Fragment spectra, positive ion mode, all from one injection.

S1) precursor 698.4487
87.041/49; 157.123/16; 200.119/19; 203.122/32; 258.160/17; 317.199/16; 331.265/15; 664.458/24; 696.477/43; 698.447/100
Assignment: Fragments with one fitting formula: 157.123 C9H17O2+. Eluted at 9.9 min.

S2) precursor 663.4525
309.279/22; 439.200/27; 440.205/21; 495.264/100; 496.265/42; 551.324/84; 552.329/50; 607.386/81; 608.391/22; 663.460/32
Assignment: Tentatively Tris(2,4-di-tert-butylphenyl)phosphate, CC(C)(C)c1ccc(OP(=O)(Oc2ccc(C(C)(C)C)cc2C(C)(C)C)Oc2ccc(C(C)(C)C)cc2C(C)(C)C)c(C(C)(C)C)c1 (C42H63O4P, [M+H]+). Eluted at 9.5 min.

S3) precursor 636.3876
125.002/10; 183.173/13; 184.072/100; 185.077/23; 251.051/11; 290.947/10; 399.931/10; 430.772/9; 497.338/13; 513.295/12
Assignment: Ion formula probably C31H59NO10P+. Eluted at 7.6 min.

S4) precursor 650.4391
70.036/13; 133.090/13; 184.074/100 = C5H15NO4P+; 229.085/14; 309.209/15 = C21H27NO+•; 321.249/17; 341.223/13 = C19H34O3P+; 368.188/13; 431.209/14; 509.370/13
Assignment: Probably PC 25:1;O, C33H64NO9P, as [M+H]+. Estimated probability 0.75. Eluted at 7.9 min.

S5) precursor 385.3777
85.099/9; 96.007/7; 123.118/14; 144.997/7; 324.326/100 = C21H42NO+; 325.327/28; 326.237/7; 326.323/8; 344.130/9; 383.308/8
Assignment: Ion formula probably C23H49N2O2+. Estimated probability 0.60. Eluted at 7.7 min.
Chance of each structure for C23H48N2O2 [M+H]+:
- N,N-dimethyl-3-(octadecanoylamino)propan-1-amine oxide, CCCCCCCCCCCCCCCCCC(=O)NCCC[N+](C)(C)[O-], p=19%
- not listed, p=81%

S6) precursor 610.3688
83.083/12; 105.069/13 = C8H9+; 112.948/16; 184.072/100 = C5H15NO4P+; 185.081/12 = C9H13O4+; 229.199/15; 299.049/13; 341.213/18 = C18H32NO3P+•; 468.208/15; 610.371/13 = precursor
Assignment: Ion formula probably C29H57NO10P+. Likely class: Glycerophospholipids. Estimated probability 0.58. Eluted at 7.0 min.

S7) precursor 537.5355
81.069/13 = C6H9+; 195.966/13; 281.299/23; 282.278/100 = C18H36NO+; 283.281/17; 299.308/20; 300.318/10; 310.310/17 = C20H40NO+; 471.798/11; 484.394/12
Assignment: Ion formula probably C34H69N2O2+. Estimated probability 0.60. Eluted at 10.6 min.
Chance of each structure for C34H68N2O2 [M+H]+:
- N-[2-(hexadecanoylamino)ethyl]hexadecanamide, CCCCCCCCCCCCCCCC(=O)NCCNC(=O)CCCCCCCCCCCCCCC, p=29%
- 2-hexyl-N-[2-(2-hexyldecanoylamino)ethyl]decanamide, CCCCCCCCC(CCCCCC)C(=O)NCCNC(=O)C(CCCCCC)CCCCCCCC, p=6%
- not listed, p=65%

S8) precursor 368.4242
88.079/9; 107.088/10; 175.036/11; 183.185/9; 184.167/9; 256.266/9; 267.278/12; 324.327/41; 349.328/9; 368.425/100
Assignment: Ion formula probably C25H54N+. Eluted at 10.5 min.

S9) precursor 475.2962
135.005/11; 147.116/10 = C11H15+; 247.921/12; 251.048/100; 252.054/17; 307.108/80 = C16H20O4P+; 308.110/12; 363.171/69 = C20H28O4P+; 364.180/14 = C20H29O4P+•; 419.238/13
Assignment: The ion is C28H44O4P+. Likely class: Organic phosphoric acids and derivatives. Estimated probability 0.99. Eluted at 8.7 min.

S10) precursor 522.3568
56.941/12; 86.096/12 = C5H12N+; 98.986/13; 127.114/14; 184.072/100 = C5H15NO4P+; 185.072/13; 303.095/13; 339.291/14 = C21H39O3+; 352.290/19; 357.150/13
Assignment: The ion is C26H53NO7P+. A better scan would help confirm this. Estimated probability 0.94. Eluted at 6.9 min.

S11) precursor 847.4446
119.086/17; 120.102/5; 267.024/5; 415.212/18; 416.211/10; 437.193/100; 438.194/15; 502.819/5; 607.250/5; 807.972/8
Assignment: Fragments with one fitting formula: 120.102 C5H14NO2+, 119.086 C9H11+. Eluted at 6.2 min.

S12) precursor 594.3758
86.094/8; 98.988/9; 116.968/8; 125.000/8 = C2H6O4P+; 161.079/8; 184.072/100 = C9H12O4+•; 185.082/14 = C9H13O4+; 269.035/9; 301.201/11 = C16H29O5+; 465.143/8
Assignment: Ion formula probably C29H57NO9P+. Likely class: Glycerophospholipids. Estimated probability 0.87. Eluted at 7.2 min.

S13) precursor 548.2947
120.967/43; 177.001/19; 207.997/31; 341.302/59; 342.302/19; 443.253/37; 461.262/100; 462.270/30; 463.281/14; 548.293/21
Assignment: The ion is C24H48NNaO9P+. Eluted at 7.4 min.

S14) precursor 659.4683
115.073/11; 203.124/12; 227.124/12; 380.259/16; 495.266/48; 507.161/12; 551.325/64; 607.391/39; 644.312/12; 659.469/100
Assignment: Ion formula probably C34H68NaO10+. This ion alone may not settle the call. Much of the strong signal is not assigned to this ion. Eluted at 9.6 min.

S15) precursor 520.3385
81.069/11 = C6H9+; 98.985/12 = H4O4P+; 125.000/19 = C2H6O4P+; 134.922/11; 173.019/13; 184.073/100 = C5H15NO4P+; 185.075/16; 213.160/11; 337.278/27 = C24H35N+•; 339.023/11
Assignment: Likely formula C26H50NO7P ([M+H]+, ion C26H51NO7P+). Likely class: Glycerophospholipids. Estimated probability 0.81. Eluted at 6.5 min.

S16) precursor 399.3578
91.056/5; 109.098/8; 210.966/5; 239.228/5; 255.054/4; 296.250/5; 296.293/100 = C19H38NO+; 297.297/35; 299.080/5; 380.316/5
Assignment: Likely formula C23H46N2O3 ([M+H]+, ion C23H47N2O3+). A better scan would help confirm this. Estimated probability 0.91. Eluted at 6.7 min.
Chance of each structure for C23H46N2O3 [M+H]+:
- pendecamaine, CCCCCCCCCCCCCCCC(=O)NCCC[N+](C)(C)CC(=O)[O-], p=45%
- not listed, p=55%

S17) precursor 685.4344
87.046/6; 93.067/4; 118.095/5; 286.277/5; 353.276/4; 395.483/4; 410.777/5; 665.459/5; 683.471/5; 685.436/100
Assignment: The ion is C42H63NaO4P+. This ion alone may not settle the call. Eluted at 9.5 min.

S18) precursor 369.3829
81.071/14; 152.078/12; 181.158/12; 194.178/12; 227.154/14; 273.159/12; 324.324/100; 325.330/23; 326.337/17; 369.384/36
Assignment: Ion formula probably C23H49N2O+. Eluted at 7.9 min.

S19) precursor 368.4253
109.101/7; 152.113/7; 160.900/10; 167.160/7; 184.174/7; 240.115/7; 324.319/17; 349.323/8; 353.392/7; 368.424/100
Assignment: Ion formula probably C25H54N+. A better scan would help confirm this. Eluted at 10.0 min.

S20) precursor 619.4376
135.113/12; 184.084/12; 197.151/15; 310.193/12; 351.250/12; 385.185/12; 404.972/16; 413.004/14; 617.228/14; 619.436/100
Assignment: Ion formula probably C31H64NaO10+. This ion alone may not settle the call. Eluted at 7.8 min.

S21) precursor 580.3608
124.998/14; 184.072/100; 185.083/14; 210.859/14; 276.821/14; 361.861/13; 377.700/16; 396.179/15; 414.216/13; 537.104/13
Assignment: Ion formula probably C28H55NO9P+. Eluted at 7.1 min.

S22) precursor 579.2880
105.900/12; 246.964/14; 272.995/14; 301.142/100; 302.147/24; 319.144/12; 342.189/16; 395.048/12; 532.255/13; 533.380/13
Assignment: Ion formula probably C32H44NaO8+. A better scan would help confirm this. Eluted at 7.5 min.

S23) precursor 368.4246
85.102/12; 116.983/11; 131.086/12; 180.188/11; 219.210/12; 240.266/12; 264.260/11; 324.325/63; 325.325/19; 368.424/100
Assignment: Ion formula probably C25H54N+. Much of the strong signal is not assigned to this ion. Eluted at 9.5 min.

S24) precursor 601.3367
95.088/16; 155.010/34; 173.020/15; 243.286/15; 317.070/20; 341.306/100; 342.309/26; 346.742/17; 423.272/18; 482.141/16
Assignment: A weak lead: LPI 18:0, C27H53O12P, [M+H]+. Eluted at 7.3 min.

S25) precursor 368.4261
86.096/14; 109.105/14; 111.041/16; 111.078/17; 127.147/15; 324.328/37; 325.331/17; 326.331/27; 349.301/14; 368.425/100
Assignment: Ion formula probably C25H54N+. A better scan would help confirm this. Much of the strong signal is not assigned to this ion. Eluted at 8.9 min.

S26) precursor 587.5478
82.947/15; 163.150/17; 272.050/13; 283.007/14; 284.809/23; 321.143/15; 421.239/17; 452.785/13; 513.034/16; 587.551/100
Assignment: Ion formula probably C36H72N2NaO2+. This ion alone may not settle the call. Much of the strong signal is not assigned to this ion. Eluted at 10.6 min.

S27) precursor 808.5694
65.904/12; 123.944/11; 184.073/100 = C5H15NO4P+; 309.185/13 = C21H25O2+; 315.035/9; 338.284/11 = C24H36N+; 348.102/8; 449.327/9; 790.558/10 = C42H81NO10P+; 806.534/8
Assignment: Likely formula C42H82NO11P ([M+H]+, ion C42H83NO11P+). Estimated probability 0.81. Eluted at 7.9 min.
Chance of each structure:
- CCCCCCCCCCCCCCCC(=O)OCC(COP(=O)([O-])OCC[N+](C)(C)C)OC(=O)CCCCCCCC1OOC(CCCCCCCC)O1 as [M+H]+, p=48%
- CCCCCCCCCCCCCCCC(=O)OCC(COP(=O)(O)OCC[N+](C)(C)C)OC(=O)CCCCCCCC1OOOC1CCCCCCCC as [M]+, p=4%
- not listed, p=48%

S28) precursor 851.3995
283.071/6; 403.178/6 = C22H27O7+; 437.194/100; 438.198/32; 439.021/6; 439.200/15; 439.242/10; 464.971/6; 563.931/6; 808.036/7
Assignment: Ion formula probably C48H60NaO12+. A better scan would help confirm this. Estimated probability 0.71. Eluted at 6.1 min.

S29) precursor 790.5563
184.073/100 = C5H15NO4P+; 185.078/34; 209.163/15; 253.036/15; 387.288/16 = C25H39O3+; 428.699/14; 606.545/21 = C38H72NO4+; 607.549/16; 788.560/22; 790.558/24 = precursor
Assignment: Ion formula probably C42H81NO10P+. Likely class: Glycerophospholipids. Estimated probability 0.86. Eluted at 9.3 min.

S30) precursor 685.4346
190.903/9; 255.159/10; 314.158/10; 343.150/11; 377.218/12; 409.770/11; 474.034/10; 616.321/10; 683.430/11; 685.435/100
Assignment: Ion formula probably C42H63NaO4P+. This ion alone may not settle the call. Eluted at 10.2 min.

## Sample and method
Organism: Mus musculus
MS platform: maXis
Preparation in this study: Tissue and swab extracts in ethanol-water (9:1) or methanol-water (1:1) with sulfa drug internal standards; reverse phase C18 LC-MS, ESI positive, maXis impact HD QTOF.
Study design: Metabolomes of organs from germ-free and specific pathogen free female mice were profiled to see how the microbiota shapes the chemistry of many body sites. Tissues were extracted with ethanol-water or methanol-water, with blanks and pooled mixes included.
Extract: ethanol-water (9:1)
Health: healthy
Sex: female
Method: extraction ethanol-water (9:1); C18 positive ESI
Genotype: specific pathogen free
Study: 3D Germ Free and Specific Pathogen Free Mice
Tags: mouse
